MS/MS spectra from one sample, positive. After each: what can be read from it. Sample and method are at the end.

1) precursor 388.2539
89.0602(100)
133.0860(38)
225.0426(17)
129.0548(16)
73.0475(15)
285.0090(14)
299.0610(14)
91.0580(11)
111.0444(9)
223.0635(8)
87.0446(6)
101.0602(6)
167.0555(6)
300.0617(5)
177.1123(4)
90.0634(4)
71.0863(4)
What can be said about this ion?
Fragments with one fitting formula: 129.0548 C6H9O3+, 111.0444 C6H7O2+, 101.0602 C5H9O2+, 89.0602 C4H9O2+, 87.0446 C4H7O2+. Often a marker: 89.0602 (polyethylene glycol unit); isomers are possible. Retention time: 74.4 min.

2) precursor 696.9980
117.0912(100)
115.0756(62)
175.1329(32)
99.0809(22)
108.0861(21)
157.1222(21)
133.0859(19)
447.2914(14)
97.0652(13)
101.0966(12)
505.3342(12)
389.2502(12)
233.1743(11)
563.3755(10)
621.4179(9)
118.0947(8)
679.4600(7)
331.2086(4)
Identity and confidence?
Fragments with one fitting formula: 117.0912 C6H13O2+, 115.0756 C6H11O2+, 101.0966 C6H13O+, 99.0809 C6H11O+, 97.0652 C6H9O+. Retention time: 74.5 min.

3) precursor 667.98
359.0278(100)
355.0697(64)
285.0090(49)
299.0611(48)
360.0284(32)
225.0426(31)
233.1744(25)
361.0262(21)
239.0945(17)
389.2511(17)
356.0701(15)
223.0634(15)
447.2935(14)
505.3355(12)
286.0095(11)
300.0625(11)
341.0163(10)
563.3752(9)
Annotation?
Likely siloxane background ion. Estimated probability 0.95. Retention time: 74.4 min.

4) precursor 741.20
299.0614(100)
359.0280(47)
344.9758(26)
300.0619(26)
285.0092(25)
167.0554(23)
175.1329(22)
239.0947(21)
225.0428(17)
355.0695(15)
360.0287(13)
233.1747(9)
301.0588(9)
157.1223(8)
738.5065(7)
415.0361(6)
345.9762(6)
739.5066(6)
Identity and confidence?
Likely siloxane background ion. Estimated probability 0.95. Retention time: 74.3 min.

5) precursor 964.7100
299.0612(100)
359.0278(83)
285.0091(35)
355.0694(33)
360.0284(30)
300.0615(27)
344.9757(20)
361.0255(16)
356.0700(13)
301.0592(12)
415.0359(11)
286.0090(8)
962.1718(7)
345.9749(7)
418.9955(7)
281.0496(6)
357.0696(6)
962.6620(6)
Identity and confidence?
Likely siloxane background ion. Estimated probability 0.95. Retention time: 74.5 min.

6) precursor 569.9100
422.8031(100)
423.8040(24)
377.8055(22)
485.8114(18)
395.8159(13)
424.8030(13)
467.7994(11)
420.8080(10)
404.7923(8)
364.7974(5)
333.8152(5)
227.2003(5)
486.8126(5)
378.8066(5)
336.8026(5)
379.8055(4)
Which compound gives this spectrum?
Likely inorganic or metal-containing ion. Estimated probability 0.80. Retention time: 74.5 min.

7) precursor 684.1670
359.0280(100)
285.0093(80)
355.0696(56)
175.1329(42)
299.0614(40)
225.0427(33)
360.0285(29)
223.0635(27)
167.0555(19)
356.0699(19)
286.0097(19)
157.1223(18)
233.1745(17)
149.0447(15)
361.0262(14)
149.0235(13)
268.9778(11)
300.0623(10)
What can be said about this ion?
Likely siloxane background ion. Estimated probability 0.95. Retention time: 74.3 min.

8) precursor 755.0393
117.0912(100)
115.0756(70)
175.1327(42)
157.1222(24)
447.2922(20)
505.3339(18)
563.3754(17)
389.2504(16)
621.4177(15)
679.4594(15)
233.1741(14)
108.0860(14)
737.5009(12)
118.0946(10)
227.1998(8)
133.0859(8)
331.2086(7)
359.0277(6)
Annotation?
Fragments with one fitting formula: 117.0912 C6H13O2+, 115.0756 C6H11O2+. Retention time: 74.4 min.

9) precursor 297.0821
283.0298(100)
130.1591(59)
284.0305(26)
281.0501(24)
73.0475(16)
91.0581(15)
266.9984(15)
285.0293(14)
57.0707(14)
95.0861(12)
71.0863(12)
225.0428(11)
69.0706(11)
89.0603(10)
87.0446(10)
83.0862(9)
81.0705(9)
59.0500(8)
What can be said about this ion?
Fragments with one fitting formula: 95.0861 C7H11+, 89.0603 C4H9O2+, 87.0446 C4H7O2+, 83.0862 C6H11+, 81.0705 C6H9+, 71.0863 C5H11+, 69.0706 C5H9+, 59.0500 C3H7O+, 57.0707 C4H9+. Retention time: 74.3 min.

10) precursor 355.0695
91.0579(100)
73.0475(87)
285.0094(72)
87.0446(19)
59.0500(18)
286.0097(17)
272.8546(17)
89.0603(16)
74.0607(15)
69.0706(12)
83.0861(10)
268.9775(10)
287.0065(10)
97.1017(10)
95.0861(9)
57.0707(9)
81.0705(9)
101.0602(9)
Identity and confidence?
Likely siloxane background ion. Estimated probability 0.95. Retention time: 74.5 min.

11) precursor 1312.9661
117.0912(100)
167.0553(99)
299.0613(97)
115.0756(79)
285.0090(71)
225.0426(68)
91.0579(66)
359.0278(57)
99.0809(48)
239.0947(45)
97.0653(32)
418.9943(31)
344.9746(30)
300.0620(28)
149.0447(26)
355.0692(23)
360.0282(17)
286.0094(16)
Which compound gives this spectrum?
Likely siloxane background ion. Estimated probability 0.95. Retention time: 74.4 min.

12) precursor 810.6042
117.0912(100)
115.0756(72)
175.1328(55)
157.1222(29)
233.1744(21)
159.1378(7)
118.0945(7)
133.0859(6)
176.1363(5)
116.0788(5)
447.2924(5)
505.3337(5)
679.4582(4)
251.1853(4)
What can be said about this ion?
Fragments with one fitting formula: 117.0912 C6H13O2+, 115.0756 C6H11O2+. Retention time: 74.5 min.

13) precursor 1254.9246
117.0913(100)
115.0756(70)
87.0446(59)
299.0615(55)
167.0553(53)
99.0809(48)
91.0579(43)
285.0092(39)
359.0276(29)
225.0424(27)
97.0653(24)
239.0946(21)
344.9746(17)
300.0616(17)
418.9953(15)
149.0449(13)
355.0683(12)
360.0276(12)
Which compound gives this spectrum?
Fragments with one fitting formula: 117.0913 C6H13O2+, 115.0756 C6H11O2+, 99.0809 C6H11O+, 97.0653 C6H9O+, 87.0446 C4H7O2+. Retention time: 74.4 min.

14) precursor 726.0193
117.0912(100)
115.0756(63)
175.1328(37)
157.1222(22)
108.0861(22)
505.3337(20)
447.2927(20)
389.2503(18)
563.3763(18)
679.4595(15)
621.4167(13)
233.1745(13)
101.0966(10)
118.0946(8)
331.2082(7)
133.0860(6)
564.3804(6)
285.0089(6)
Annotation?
Fragments with one fitting formula: 117.0912 C6H13O2+, 115.0756 C6H11O2+, 101.0966 C6H13O+. Retention time: 74.4 min.

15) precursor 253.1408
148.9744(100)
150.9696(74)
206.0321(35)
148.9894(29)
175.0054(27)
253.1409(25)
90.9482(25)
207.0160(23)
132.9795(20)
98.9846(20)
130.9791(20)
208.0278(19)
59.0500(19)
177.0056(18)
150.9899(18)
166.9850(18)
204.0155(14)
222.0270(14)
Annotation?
Fragments with one fitting formula: 59.0500 C3H7O+. Retention time: 74.4 min.

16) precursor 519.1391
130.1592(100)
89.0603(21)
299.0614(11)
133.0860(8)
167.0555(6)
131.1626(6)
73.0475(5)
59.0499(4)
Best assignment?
Fragments with one fitting formula: 130.1592 C8H20N+, 89.0603 C4H9O2+. Often a marker: 89.0603 (polyethylene glycol unit); isomers are possible. Retention time: 74.4 min.

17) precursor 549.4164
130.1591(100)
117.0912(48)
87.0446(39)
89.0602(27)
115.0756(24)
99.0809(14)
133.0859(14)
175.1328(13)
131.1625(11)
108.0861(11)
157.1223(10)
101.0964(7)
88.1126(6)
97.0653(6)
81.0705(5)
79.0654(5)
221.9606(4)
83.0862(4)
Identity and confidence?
Fragments with one fitting formula: 130.1591 C8H20N+, 117.0912 C6H13O2+, 115.0756 C6H11O2+, 101.0964 C6H13O+, 99.0809 C6H11O+, 97.0653 C6H9O+, 89.0602 C4H9O2+, 88.1126 C5H14N+, 87.0446 C4H7O2+, 81.0705 C6H9+. Often a marker: 89.0602 (polyethylene glycol unit); isomers are possible. Retention time: 74.5 min.

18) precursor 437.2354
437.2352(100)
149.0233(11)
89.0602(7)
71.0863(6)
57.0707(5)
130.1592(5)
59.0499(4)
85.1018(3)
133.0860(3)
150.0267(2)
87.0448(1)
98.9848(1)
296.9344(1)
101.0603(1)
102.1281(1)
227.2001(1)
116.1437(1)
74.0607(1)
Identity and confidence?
Fragments with one fitting formula: 130.1592 C8H20N+, 116.1437 C7H18N+, 102.1281 C6H16N+, 101.0603 C5H9O2+, 89.0602 C4H9O2+, 87.0448 C4H7O2+, 85.1018 C6H13+, 74.0607 C3H8NO+, 71.0863 C5H11+, 59.0499 C3H7O+. Often a marker: 89.0602 (polyethylene glycol unit); isomers are possible. Retention time: 74.6 min.

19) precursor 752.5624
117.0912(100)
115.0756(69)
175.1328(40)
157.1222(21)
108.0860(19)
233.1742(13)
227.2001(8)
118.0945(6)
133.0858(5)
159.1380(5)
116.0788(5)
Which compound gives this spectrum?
Fragments with one fitting formula: 117.0912 C6H13O2+, 115.0756 C6H11O2+. Retention time: 74.3 min.

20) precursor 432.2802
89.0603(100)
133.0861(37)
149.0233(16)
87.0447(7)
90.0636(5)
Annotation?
Fragments with one fitting formula: 89.0603 C4H9O2+, 87.0447 C4H7O2+. Often a marker: 89.0603 (polyethylene glycol unit); isomers are possible. Retention time: 74.6 min.

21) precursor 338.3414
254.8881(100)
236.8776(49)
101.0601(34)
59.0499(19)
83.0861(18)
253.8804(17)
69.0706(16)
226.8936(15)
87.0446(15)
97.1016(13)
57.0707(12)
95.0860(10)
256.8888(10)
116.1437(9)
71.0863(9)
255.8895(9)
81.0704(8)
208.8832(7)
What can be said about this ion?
Fragments with one fitting formula: 116.1437 C7H18N+, 101.0601 C5H9O2+, 97.1016 C7H13+, 95.0860 C7H11+, 87.0446 C4H7O2+, 83.0861 C6H11+, 81.0704 C6H9+, 71.0863 C5H11+, 69.0706 C5H9+, 59.0499 C3H7O+, 57.0707 C4H9+. Retention time: 74.4 min.

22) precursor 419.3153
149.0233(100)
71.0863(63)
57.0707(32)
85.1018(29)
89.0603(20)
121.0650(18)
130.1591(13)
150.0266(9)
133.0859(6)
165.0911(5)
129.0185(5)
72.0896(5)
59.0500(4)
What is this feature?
Fragments with one fitting formula: 130.1591 C8H20N+, 121.0650 C8H9O+, 89.0603 C4H9O2+, 85.1018 C6H13+, 71.0863 C5H11+, 57.0707 C4H9+. Often a marker: 89.0603 (polyethylene glycol unit); isomers are possible. Retention time: 74.4 min.

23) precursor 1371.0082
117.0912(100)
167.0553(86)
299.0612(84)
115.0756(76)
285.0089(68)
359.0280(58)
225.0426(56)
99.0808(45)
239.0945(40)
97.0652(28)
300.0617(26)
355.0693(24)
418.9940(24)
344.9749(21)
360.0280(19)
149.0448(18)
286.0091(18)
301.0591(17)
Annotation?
Fragments with one fitting formula: 117.0912 C6H13O2+, 115.0756 C6H11O2+, 99.0808 C6H11O+, 97.0652 C6H9O+. Retention time: 74.4 min.

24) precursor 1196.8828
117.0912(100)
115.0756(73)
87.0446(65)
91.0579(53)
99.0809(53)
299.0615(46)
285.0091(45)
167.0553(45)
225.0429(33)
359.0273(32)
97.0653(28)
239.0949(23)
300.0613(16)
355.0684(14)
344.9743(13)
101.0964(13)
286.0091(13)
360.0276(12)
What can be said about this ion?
Fragments with one fitting formula: 117.0912 C6H13O2+, 115.0756 C6H11O2+, 101.0964 C6H13O+, 99.0809 C6H11O+, 97.0653 C6H9O+, 87.0446 C4H7O2+. Retention time: 74.4 min.

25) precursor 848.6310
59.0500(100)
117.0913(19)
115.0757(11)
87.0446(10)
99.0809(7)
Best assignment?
Fragments with one fitting formula: 117.0913 C6H13O2+, 115.0757 C6H11O2+, 99.0809 C6H11O+, 87.0446 C4H7O2+, 59.0500 C3H7O+. Retention time: 74.4 min.

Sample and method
Organism or sample type: Theonella swinhoei
Instrument: Q Exactive
Preparation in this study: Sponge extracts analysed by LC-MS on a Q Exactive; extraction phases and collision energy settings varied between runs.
Dataset: Theonella swinhoei (white chemotype)
Repository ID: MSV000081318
